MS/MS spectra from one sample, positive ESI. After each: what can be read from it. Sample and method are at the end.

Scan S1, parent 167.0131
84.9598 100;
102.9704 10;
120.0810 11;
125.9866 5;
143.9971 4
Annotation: Reads as calcium adduct ion (CaC5H7N2O2+). (p = 0.86). It comes off at 94 s.

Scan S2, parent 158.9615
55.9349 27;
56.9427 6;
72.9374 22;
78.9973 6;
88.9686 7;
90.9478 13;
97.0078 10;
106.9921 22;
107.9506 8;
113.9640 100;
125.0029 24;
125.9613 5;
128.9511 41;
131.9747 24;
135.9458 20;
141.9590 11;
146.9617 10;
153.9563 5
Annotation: Reads as inorganic or metal-containing ion. (p = 0.80). It comes off at 85 s.

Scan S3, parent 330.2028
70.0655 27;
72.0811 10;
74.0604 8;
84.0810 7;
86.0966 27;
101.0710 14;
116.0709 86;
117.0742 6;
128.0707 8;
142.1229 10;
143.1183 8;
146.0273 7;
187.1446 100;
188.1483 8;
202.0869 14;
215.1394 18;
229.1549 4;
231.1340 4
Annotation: Likely formula C15H27N3O5 ([M+H]+, ion C15H28N3O5+). (p = 0.98). It comes off at 82 s.
Chance of each structure for C15H27N3O5 [M+H]+: Thr-Ile-Pro, CCC(C)C(NC(=O)C(N)C(C)O)C(=O)N1CCCC1C(=O)O 0.17; Thr-Leu-Pro, CC(C)CC(NC(=O)C(N)C(C)O)C(=O)N1CCCC1C(=O)O 0.09; something else 0.74
Annotated peaks: 70.0655 = C4H8N+; 72.0811 = C4H10N+; 74.0604 = C3H8NO+; 84.0810 = C5H10N+; 86.0966 = C5H12N+; 101.0710 = C4H9N2O+; 116.0709 = C5H10NO2+; 128.0707 = C6H10NO2+; 142.1229 = C8H16NO+ (C7H12N2O4 lost); 143.1183 = C7H15N2O+ (C8H13NO4 lost); 187.1446 = C9H19N2O2+ (C6H9NO3 lost); 202.0869 = C12H12NO2+ (C3H16N2O3 lost); 215.1394 = C10H19N2O3+ (C5H9NO2 lost); 229.1549 = C11H21N2O3+ (C4H7NO2 lost); 231.1340 = C10H19N2O4+ (C5H9NO lost)

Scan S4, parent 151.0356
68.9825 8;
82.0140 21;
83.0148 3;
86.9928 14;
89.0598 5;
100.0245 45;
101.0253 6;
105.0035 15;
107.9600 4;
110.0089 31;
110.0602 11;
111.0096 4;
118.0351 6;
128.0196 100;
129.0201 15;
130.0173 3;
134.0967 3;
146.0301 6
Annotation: Reads as magnesium adduct ion (MgC5H7N2O2+). (p = 0.79). It comes off at 80 s.

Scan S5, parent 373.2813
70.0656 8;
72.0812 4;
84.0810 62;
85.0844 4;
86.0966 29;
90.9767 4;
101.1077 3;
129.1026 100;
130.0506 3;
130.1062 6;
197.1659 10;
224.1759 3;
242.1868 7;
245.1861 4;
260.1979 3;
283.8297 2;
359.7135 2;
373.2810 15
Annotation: [M+H]+ of C18H36N4O4; a weak lead is Leu-Lys-Leu, CC(C)CC(N)C(=O)NC(CCCCN)C(=O)NC(CC(C)C)C(=O)O or something close to it. (p = 0.52). It comes off at 79 s.
Annotated peaks: 70.0656 = C4H8N+; 84.0810 = C5H10N+; 86.0966 = C5H12N+; 129.1026 = C6H13N2O+; 197.1659 = C11H21N2O+ (C7H16N2O3 lost); 242.1868 = C12H24N3O2+ (C6H13NO2 lost); 373.2810 = C18H37N4O4+ (precursor)

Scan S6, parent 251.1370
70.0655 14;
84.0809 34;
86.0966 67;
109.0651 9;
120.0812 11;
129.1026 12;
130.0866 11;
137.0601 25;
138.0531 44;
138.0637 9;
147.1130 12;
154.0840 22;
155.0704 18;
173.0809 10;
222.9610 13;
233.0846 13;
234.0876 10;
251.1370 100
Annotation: Likely formula C11H20N2O3 ([M+Na]+, ion C11H20N2NaO3+). (p = 0.88). It comes off at 80 s.
Chance of each structure for C11H20N2O3 [M+Na]+: Leucylproline, CC(C)CC(N)C(=O)N1CCCC1C(=O)O 0.15; Pro-ile, CCC(C)C(NC(=O)C1CCCN1)C(=O)O 0.05; H-Ile-Pro-OH, CCC(C)C(N)C(=O)N1CCCC1C(=O)O 0.05; something else 0.75
Annotated peaks: 70.0655 = C4H8N+ (C7H12NNaO3 lost); 84.0809 = C5H10N+ (C6H10NNaO3 lost); 86.0966 = C5H12N+ (C6H8NNaO3 lost); 109.0651 = C7H9O+ (C4H11N2NaO2 lost); 120.0812 = C8H10N+ (C3H10NNaO3 lost); 129.1026 = C6H13N2O+ (C5H7NaO2 lost); 130.0866 = C6H12NO2+ (C5H8NNaO lost); 137.0601 = C8H9O2+ (C3H11N2NaO lost); 138.0531 = C5H9NNaO2+ (C6H11NO lost); 147.1130 = C6H15N2O2+ (C5H5NaO lost); 154.0840 = C6H13NNaO2+ (C5H7NO lost); 155.0704 = C8H11O3+ (C3H9N2Na lost); 251.1370 = C11H20N2NaO3+ (precursor)

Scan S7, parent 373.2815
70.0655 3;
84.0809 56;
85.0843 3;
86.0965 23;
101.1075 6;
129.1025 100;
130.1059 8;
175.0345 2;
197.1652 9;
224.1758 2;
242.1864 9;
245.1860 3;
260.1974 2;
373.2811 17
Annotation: [M+H]+ of C18H36N4O4; a weak lead is Leu-Lys-Leu, CC(C)CC(N)C(=O)NC(CCCCN)C(=O)NC(CC(C)C)C(=O)O or something close to it. Class: Polypeptides. (p = 0.52). It comes off at 92 s.
Annotated peaks: 84.0809 = C5H10N+; 86.0965 = C5H12N+; 101.1075 = C5H13N2+; 129.1025 = C6H13N2O+; 197.1652 = C11H21N2O+ (C7H16N2O3 lost); 242.1864 = C12H24N3O2+ (C6H13NO2 lost); 373.2811 = C18H37N4O4+ (precursor)

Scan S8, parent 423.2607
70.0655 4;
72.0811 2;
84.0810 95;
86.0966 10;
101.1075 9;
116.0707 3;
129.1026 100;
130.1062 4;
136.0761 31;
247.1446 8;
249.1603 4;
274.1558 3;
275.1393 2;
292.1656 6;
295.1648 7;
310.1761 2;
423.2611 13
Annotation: Likely formula C21H34N4O5 ([M+H]+, ion C21H35N4O5+). Class: Polypeptides. (p = 0.97). It comes off at 85 s.
Chance of each structure for C21H34N4O5 [M+H]+: Lys-Tyr-Leu, CC(C)CC(NC(=O)C(Cc1ccc(O)cc1)NC(=O)C(N)CCCCN)C(=O)O 0.30; Lys-Tyr-Ile, CCC(C)C(NC(=O)C(Cc1ccc(O)cc1)NC(=O)C(N)CCCCN)C(=O)O 0.14; something else 0.56
Annotated peaks: 70.0655 = C4H8N+; 84.0810 = C5H10N+; 86.0966 = C5H12N+; 101.1075 = C5H13N2+; 129.1026 = C6H13N2O+; 136.0761 = C8H10NO+; 247.1446 = C14H19N2O2+ (C7H16N2O3 lost); 292.1656 = C15H22N3O3+ (C6H13NO2 lost); 295.1648 = C15H23N2O4+ (C6H12N2O lost); 423.2611 = C21H35N4O5+ (precursor)

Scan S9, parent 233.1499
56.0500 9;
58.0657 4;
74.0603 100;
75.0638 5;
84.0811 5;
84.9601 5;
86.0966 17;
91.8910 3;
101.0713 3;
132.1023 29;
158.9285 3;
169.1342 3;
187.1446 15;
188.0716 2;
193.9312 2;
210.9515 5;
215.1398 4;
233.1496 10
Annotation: Likely formula C10H20N2O4 ([M+H]+, ion C10H21N2O4+). Class: Carboxylic acids and derivatives. (p = 0.97). It comes off at 87 s.
Chance of each structure for C10H20N2O4 [M+H]+: Threonylleucine, CC(C)CC(NC(=O)C(N)C(C)O)C(=O)O 0.30; Thr-Ile, CCC(C)C(NC(=O)C(N)C(C)O)C(=O)O 0.10; something else 0.60
Annotated peaks: 56.0500 = C3H6N+ (C7H15NO4 lost); 58.0657 = C3H8N+ (C7H13NO4 lost); 74.0603 = C3H8NO+ (C7H13NO3 lost); 84.0811 = C5H10N+ (C5H11NO4 lost); 86.0966 = C5H12N+ (C5H9NO4 lost); 132.1023 = C6H14NO2+ (C4H7NO2 lost); 187.1446 = C9H19N2O2+ (CH2O2 lost); 233.1496 = C10H21N2O4+ (precursor)

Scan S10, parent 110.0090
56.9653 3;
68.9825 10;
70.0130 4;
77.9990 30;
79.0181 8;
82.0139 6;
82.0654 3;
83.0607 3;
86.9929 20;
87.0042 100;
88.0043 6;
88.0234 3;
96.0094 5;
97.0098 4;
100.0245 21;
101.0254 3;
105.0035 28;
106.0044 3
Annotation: Reads as magnesium adduct ion (MgC3H4NO2+). (p = 0.94). It comes off at 75 s.

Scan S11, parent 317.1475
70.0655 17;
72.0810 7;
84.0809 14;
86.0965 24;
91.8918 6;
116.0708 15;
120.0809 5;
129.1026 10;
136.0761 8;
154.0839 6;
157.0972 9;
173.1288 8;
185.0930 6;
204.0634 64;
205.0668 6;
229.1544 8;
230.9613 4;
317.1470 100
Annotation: [M+Na]+ of C15H22N2O4; a weak lead is H-Leu-Tyr-OH, CC(C)CC(N)C(=O)NC(Cc1ccc(O)cc1)C(=O)O or something close to it. Class: Carboxylic acids and derivatives. (p = 0.69). It comes off at 96 s.
Annotated peaks: 70.0655 = C4H8N+; 72.0810 = C4H10N+; 84.0809 = C5H10N+; 86.0965 = C5H12N+; 116.0708 = C5H10NO2+; 120.0809 = C8H10N+ (C7H12NNaO4 lost); 129.1026 = C6H13N2O+ (C9H9NaO3 lost); 136.0761 = C8H10NO+ (C7H12NNaO3 lost); 154.0839 = C6H13NNaO2+ (C9H9NO2 lost); 157.0972 = C7H13N2O2+ (C8H9NaO2 lost); 173.1288 = C8H17N2O2+ (C7H5NaO2 lost); 185.0930 = C8H13N2O3+ (C7H9NaO lost); 204.0634 = C9H11NNaO3+ (C6H11NO lost); 229.1544 = C11H21N2O3+ (C4HNaO lost); 317.1470 = C15H22N2NaO4+ (precursor)

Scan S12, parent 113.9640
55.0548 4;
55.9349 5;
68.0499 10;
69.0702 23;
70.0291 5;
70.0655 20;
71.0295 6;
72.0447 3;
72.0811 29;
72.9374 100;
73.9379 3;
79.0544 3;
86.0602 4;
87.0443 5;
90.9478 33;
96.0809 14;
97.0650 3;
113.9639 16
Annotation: Reads as iron adduct ion (FeC2H4NO+). (p = 0.97). It comes off at 75 s.

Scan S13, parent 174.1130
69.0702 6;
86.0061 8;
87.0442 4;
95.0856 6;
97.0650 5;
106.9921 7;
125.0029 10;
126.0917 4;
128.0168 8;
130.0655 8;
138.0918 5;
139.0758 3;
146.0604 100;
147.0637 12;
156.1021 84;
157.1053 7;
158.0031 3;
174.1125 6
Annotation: Best ion formula, uncertain: C8H16NO3+. It comes off at 84 s.

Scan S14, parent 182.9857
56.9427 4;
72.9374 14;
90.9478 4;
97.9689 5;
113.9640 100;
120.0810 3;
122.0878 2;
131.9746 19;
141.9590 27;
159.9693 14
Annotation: Reads as inorganic or metal-containing ion. (p = 0.80). It comes off at 90 s.

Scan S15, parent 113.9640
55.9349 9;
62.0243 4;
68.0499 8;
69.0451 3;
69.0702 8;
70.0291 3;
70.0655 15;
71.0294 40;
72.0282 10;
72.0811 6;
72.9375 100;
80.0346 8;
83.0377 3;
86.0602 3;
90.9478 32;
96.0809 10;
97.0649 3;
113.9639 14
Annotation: Reads as iron adduct ion (FeC2H4NO+). (p = 0.97). It comes off at 86 s.

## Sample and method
Species: Homo sapiens
Mass spectrometer: Q Exactive
Study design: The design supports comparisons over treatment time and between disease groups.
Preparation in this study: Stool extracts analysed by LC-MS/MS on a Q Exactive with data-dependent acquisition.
Material: feces
Clinical group: inflammatory bowel disease
Time: week 3
Project: Untargeted Metabolomics Samples UCSD
Tags: untargeted metabolomics, LCMS
MassIVE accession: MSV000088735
